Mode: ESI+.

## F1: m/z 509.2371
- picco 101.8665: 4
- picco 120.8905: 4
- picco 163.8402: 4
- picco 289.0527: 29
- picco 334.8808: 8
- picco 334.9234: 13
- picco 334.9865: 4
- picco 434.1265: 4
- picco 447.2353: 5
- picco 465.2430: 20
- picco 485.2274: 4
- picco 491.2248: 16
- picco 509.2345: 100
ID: Best ion formula, uncertain: C24H38NaO10+. This scan alone may not settle the call. Retention time: 6.1 min.

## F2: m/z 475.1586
- picco 82.9002: 3
- picco 95.0866: 2 C7H11+
- picco 165.0908: 38 C10H13O2+
- picco 185.0409: 6
- picco 205.1214: 2
- picco 313.1054: 5 C16H18NaO5+
- picco 331.1156: 5 C16H20NaO6+
- picco 334.8664: 9
- picco 335.7548: 2
- picco 413.1566: 10 C21H26NaO7+
- picco 475.1570: 100 precursor
ID: Best ion formula, uncertain: C22H28NaO10+. This scan alone may not settle the call. Retention time: 6.0 min.

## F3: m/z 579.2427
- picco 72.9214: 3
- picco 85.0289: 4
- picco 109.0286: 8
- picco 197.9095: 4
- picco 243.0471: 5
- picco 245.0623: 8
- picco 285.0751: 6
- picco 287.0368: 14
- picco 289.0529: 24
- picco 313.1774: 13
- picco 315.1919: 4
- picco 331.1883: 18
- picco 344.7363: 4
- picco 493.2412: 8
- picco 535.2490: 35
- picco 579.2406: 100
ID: Ion formula C29H39O12+; adduct and structure open. This scan alone may not settle the call. Retention time: 6.0 min.

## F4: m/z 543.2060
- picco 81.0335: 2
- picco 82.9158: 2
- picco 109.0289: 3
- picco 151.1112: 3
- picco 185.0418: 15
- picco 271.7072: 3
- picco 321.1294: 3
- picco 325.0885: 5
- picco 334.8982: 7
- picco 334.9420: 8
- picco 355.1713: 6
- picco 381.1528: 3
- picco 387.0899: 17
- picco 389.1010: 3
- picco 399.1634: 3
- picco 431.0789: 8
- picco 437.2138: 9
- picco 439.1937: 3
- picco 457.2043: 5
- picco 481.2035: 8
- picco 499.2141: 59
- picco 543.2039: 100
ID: Low-mass fragments fit 109.0289 C6H5O2+. Candidate ion formulas, none certain: C29H35O8S+ 0.16; C23H36NaO13+ 0.10. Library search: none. Retention time: 6.3 min.

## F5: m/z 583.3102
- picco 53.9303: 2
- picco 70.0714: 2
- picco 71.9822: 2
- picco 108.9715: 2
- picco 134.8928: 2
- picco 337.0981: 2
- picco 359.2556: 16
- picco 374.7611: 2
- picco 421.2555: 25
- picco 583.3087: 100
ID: Ion formula C30H47O11+; adduct and structure open. This scan alone may not settle the call. Retention time: 6.1 min.

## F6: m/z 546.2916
- picco 67.0548: 14 C5H7+
- picco 69.0341: 16 C4H5O+
- picco 71.0134: 19 C3H3O2+
- picco 81.0339: 23 C5H5O+
- picco 81.0703: 23 C6H9+
- picco 85.0288: 83 C4H5O2+
- picco 87.0081: 19 C3H3O3+
- picco 91.0543: 8 C7H7+
- picco 93.0701: 14 C7H9+
- picco 95.0495: 15 C6H7O+
- picco 95.0859: 25 C7H11+
- picco 97.0285: 27 C5H5O2+
- picco 99.0445: 35 C5H7O2+
- picco 103.0391: 11 C4H7O3+
- picco 105.0185: 42 C3H5O4+
- picco 105.0700: 11 C8H9+
- picco 109.0285: 51 C6H5O2+
- picco 119.0856: 11 C9H11+
- picco 121.0647: 14 C8H9O+
- picco 121.1014: 13 C9H13+
- picco 123.0440: 30 C7H7O2+
- picco 127.0390: 100 C6H7O3+
- picco 129.0181: 9 C5H5O4+
- picco 131.0854: 8 C10H11+
- picco 133.1011: 8 C10H13+
- picco 135.1164: 8 C10H15+
- picco 145.0495: 39 C6H9O4+
- picco 147.0285: 9 C5H7O5+
- picco 159.0287: 41 C6H7O5+
- picco 161.1324: 10 C12H17+
- picco 175.1485: 8 C13H19+
- picco 189.0392: 11 C7H9O6+
- picco 223.1686: 28 C14H23O2+
- picco 231.0502: 20 C9H11O7+
- picco 247.1692: 15 C16H23O2+
- picco 277.1802: 18 C17H25O3+
ID: Likely formula C26H40O11 ([M+NH4]+, ion C26H44NO11+). Retention time: 6.5 min.

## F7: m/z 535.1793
- picco 131.0491: 25 C9H7O+
- picco 163.0752: 25 C10H11O2+
- picco 184.0731: 3
- picco 185.0571: 100 C10H10NaO2+
- picco 271.0419: 12 C9H12NaO8+
- picco 491.1917: 4 C23H32NaO10+
- picco 535.1789: 28 precursor
ID: Best ion formula, uncertain: C24H32NaO12+. Retention time: 6.4 min.
Possible structures for C24H32O12 [M+Na]+ (probability): 10% COc1cc(C=CCOC(=O)CC(C)C)ccc1OC1OC(COC(=O)CC(=O)O)C(O)C(O)C1O (in silico) | 90% other

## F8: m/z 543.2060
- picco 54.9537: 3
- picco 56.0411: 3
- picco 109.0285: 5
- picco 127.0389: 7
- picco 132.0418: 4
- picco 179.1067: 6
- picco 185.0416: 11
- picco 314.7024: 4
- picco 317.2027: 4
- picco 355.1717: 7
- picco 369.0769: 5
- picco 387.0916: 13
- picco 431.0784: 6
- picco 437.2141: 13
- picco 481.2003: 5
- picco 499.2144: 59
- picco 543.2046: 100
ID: Ion formula C25H35O13+; adduct and structure open. This scan alone may not settle the call. Retention time: 6.3 min.

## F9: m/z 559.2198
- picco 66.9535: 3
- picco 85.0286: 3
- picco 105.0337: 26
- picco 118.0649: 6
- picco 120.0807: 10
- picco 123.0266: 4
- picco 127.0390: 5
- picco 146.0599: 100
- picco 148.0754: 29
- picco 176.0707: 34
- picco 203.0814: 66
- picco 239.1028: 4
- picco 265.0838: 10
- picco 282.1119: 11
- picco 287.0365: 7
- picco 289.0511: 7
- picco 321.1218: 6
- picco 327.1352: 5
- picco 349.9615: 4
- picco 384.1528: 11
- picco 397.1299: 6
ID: Low-mass fragments fit 120.0807 C8H10N+, 118.0649 C8H8N+. No confident formula. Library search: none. Retention time: 6.0 min.

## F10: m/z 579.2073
- picco 55.0186: 11 C3H3O+
- picco 71.0498: 39 C4H7O+
- picco 81.0339: 74 C5H5O+
- picco 85.0288: 61 C4H5O2+
- picco 91.0182: 12
- picco 91.0546: 13 C7H7+
- picco 97.0651: 21 C6H9O+
- picco 99.0444: 14 C5H7O2+
- picco 103.0394: 11 C4H7O3+
- picco 103.0546: 58 C8H7+
- picco 105.0703: 14 C8H9+
- picco 109.0286: 100 C6H5O2+
- picco 115.0543: 14 C9H7+
- picco 117.0699: 17 C9H9+
- picco 119.0491: 81 C8H7O+
- picco 127.0391: 93 C6H7O3+
- picco 128.0623: 16 C10H8+•
- picco 129.0701: 24 C10H9+
- picco 131.0856: 15 C10H11+
- picco 141.0699: 30 C11H9+
- picco 143.0849: 23 C11H11+
- picco 145.0496: 17 C6H9O4+
- picco 145.0642: 23 C10H9O+
- picco 153.0703: 26 C12H9+
- picco 154.0775: 29 C12H10+•
- picco 155.0856: 23 C12H11+
- picco 157.0646: 12 C11H9O+
- picco 159.0806: 16 C11H11O+
- picco 169.1009: 14 C13H13+
- picco 171.0803: 12 C12H11O+
- picco 183.0801: 11 C13H11O+
- picco 187.1116: 19 C13H15O+
- picco 211.0749: 31 C14H11O2+
- picco 213.0388: 11 C9H9O6+
- picco 231.0497: 20 C9H11O7+
- picco 295.1334: 29 C19H19O3+
ID: Best ion formula, uncertain: C28H35O13+. Retention time: 6.0 min.

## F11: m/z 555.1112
- picco 307.0573: 92 C16H12NaO5+
- picco 469.1104: 37 C22H22NaO10+
- picco 511.1208: 21 C24H24NaO11+
- picco 537.1022: 8 C25H22NaO12+
- picco 537.2630: 3
- picco 555.1105: 100 precursor
ID: Likely Biochanin A 7-(6-malonylglucoside), COc1ccc(-c2coc3cc(OC4OC(COC(=O)CC(=O)O)C(O)C(O)C4O)cc(O)c3c2=O)cc1 or a close isomer (C25H24O13, [M+Na]+). Retention time: 5.9 min.
Possible structures for C25H24O13 [M+Na]+ (probability): 11% Biochanin A 7-(6-malonylglucoside), COc1ccc(-c2coc3cc(OC4OC(COC(=O)CC(=O)O)C(O)C(O)C4O)cc(O)c3c2=O)cc1 | 7% COc1ccc(-c2cc(=O)c3c(O)cc(OC4OC(COC(=O)CC(=O)O)C(O)C(O)C4O)cc3o2)cc1 | 82% other

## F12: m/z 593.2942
- picco 85.0288: 7 C4H5O2+
- picco 245.0630: 6 C8H14NaO7+
- picco 285.0755: 100 C16H13O5+
- picco 287.0371: 8 C9H12NaO9+
- picco 289.0525: 69 C9H14NaO9+
- picco 327.2284: 4 C20H32NaO2+
- picco 447.1277: 18
- picco 505.2389: 3
- picco 575.2828: 13 C29H44NaO10+
- picco 593.2927: 17 precursor
ID: [M+Na]+ of C29H46O11; a weak lead is C=C1C(OC2OC(COC(=O)CC(=O)O)C(O)C(O)C2O)CC2C(C)(C)C(O)CCC2(C)C1CCC(C)=CCO or something close to it. Likely class: Prenol lipids. Retention time: 5.9 min.
Possible structures for C29H46O11 [M+Na]+ (probability): 36% C=C1C(OC2OC(COC(=O)CC(=O)O)C(O)C(O)C2O)CC2C(C)(C)C(O)CCC2(C)C1CCC(C)=CCO | 64% other

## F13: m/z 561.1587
- picco 85.0290: 6 C4H5O2+
- picco 85.8669: 4
- picco 91.8794: 4
- picco 109.0361: 4
- picco 355.1136: 13
- picco 373.1244: 5 C18H22NaO7+
- picco 455.1649: 25
- picco 475.1562: 6 C22H28NaO10+
- picco 499.1548: 6
- picco 517.1676: 100 C24H30NaO11+
- picco 561.1570: 62 precursor
ID: Likely formula C25H30O13 ([M+Na]+, ion C25H30NaO13+). This scan alone may not settle the call. Retention time: 6.1 min.

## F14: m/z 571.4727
- picco 55.0550: 15 C4H7+
- picco 56.0858: 5
- picco 56.9908: 6
- picco 57.0706: 11 C4H9+
- picco 67.0549: 16 C5H7+
- picco 69.0705: 27 C5H9+
- picco 71.0863: 12 C5H11+
- picco 79.0548: 13 C6H7+
- picco 81.0704: 16 C6H9+
- picco 83.0859: 34 C6H11+
- picco 91.0548: 8 C7H7+
- picco 93.0704: 14 C7H9+
- picco 95.0859: 18 C7H11+
- picco 97.1016: 27 C7H13+
- picco 107.0855: 11 C8H11+
- picco 109.1011: 10 C8H13+
- picco 111.1178: 7 C8H15+
- picco 121.1013: 16 C9H13+
- picco 131.0857: 7 C10H11+
- picco 135.1164: 15 C10H15+
- picco 147.1174: 10 C11H15+
- picco 149.1320: 11 C11H17+
- picco 159.0082: 6
- picco 215.1281: 6 C11H19O4+
- picco 271.7097: 8
- picco 334.9222: 16
- picco 334.9625: 9
- picco 571.4702: 100 precursor
ID: Best ion formula, uncertain: C37H63O4+. Retention time: 6.5 min.

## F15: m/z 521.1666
- picco 55.0186: 5 C3H3O+
- picco 69.0342: 17 C4H5O+
- picco 81.0340: 59 C5H5O+
- picco 85.0289: 44 C4H5O2+
- picco 87.0080: 11 C3H3O3+
- picco 91.0183: 12
- picco 99.0444: 25 C5H7O2+
- picco 103.0390: 8 C4H7O3+
- picco 109.0287: 60 C6H5O2+
- picco 127.0390: 100 C6H7O3+
- picco 128.0621: 16 C10H8+•
- picco 129.0697: 8 C10H9+
- picco 143.0492: 5 C10H7O+
- picco 143.0855: 8 C11H11+
- picco 145.0645: 6 C10H9O+
- picco 147.0805: 10 C10H11O+
- picco 161.0593: 7 C10H9O2+
- picco 165.0699: 6 C13H9+
- picco 169.0496: 14 C8H9O4+
- picco 171.0805: 6 C12H11O+
- picco 173.0597: 11 C11H9O2+
- picco 175.0755: 5 C11H11O2+
- picco 183.0798: 6 C13H11O+
- picco 187.0599: 7 C8H11O5+
- picco 189.0901: 7
- picco 199.0753: 12 C13H11O2+
- picco 211.0755: 7 C14H11O2+
- picco 213.0394: 10 C9H9O6+
- picco 227.0696: 16 C14H11O3+
- picco 227.1054: 9
- picco 231.0497: 12 C9H11O7+
- picco 255.0495: 6 C11H11O7+
- picco 255.1016: 15 C16H15O3+
- picco 334.9175: 13
- picco 334.9756: 7
- picco 427.0831: 5
ID: Best ion formula, uncertain: C25H29O12+. Retention time: 6.2 min.

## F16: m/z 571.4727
- picco 55.0548: 17 C4H7+
- picco 57.0706: 16 C4H9+
- picco 66.9935: 5
- picco 67.0549: 12 C5H7+
- picco 68.9811: 5
- picco 69.0705: 32 C5H9+
- picco 71.0861: 14 C5H11+
- picco 79.0548: 11 C6H7+
- picco 81.0703: 18 C6H9+
- picco 83.0860: 38 C6H11+
- picco 85.1019: 7 C6H13+
- picco 93.0703: 9 C7H9+
- picco 95.0859: 15 C7H11+
- picco 97.1017: 30 C7H13+
- picco 107.0858: 13 C8H11+
- picco 109.1011: 10 C8H13+
- picco 111.1168: 13 C8H15+
- picco 121.1014: 20 C9H13+
- picco 133.1013: 8 C10H13+
- picco 135.1165: 11 C10H15+
- picco 145.1012: 6 C11H13+
- picco 149.1322: 9 C11H17+
- picco 159.1163: 6 C12H15+
- picco 261.2193: 8
- picco 323.2402: 12
- picco 391.9622: 6
- picco 516.0831: 6
- picco 556.7684: 8
- picco 571.4720: 100 precursor
ID: Best ion formula, uncertain: C37H63O4+. Retention time: 6.5 min.

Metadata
Organism: Leucanthemum
Instrument: Orbitrap Fusion
Sample: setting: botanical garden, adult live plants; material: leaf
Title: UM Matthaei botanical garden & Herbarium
Tags: Plant peptides
